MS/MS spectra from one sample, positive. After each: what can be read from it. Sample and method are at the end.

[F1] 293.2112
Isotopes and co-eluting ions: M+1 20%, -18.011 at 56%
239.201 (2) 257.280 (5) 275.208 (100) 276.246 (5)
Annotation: Composition C18H29O3+; not identified further. This scan alone may not settle the call. Much of the strong signal is not assigned to this ion. Retention 1800 s. Energy setting: 35.

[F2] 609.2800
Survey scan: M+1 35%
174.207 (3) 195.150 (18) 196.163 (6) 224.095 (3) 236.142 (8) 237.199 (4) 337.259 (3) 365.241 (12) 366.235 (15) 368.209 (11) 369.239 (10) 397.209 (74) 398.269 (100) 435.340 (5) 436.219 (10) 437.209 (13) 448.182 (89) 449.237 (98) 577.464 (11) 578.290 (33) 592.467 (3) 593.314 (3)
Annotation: Tentatively Reserpine, COC(=O)C1C2CC3c4[nH]c5cc(OC)ccc5c4CCN3CC2CC(OC(=O)c2cc(OC)c(OC)c(OC)c2)C1OC (C33H40N2O9, [M+H]+). Retention 2160 s. Energy setting: 35.
Peak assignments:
195.150 = C11H19N2O+
236.142 = C17H18N+
398.269 = C25H36NO3+

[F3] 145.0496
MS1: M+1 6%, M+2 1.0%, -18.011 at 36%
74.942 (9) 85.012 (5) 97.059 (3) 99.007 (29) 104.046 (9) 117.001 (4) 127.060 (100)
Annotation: Tentative composition C6H9O4+. Much of the strong signal is not assigned to this ion. Retention 1018 s. Energy setting: 35.

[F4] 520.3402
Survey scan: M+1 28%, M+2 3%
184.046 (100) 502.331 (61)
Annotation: Tentative composition C26H51NO7P+. This scan alone may not settle the call. Retention 2747 s. Energy setting: 35.

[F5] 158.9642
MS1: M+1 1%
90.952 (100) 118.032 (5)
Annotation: Reads as inorganic or metal-containing ion. Retention 3415 s. Energy setting: 35.

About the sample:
Listed for the study as a whole: Jatropha curcas, blank sample
MS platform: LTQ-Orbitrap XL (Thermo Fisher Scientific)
Sample: organism: Jatropha curcas; dev stage: stage 3; isolate: KDRI2022_SE15_JC0003
Dataset: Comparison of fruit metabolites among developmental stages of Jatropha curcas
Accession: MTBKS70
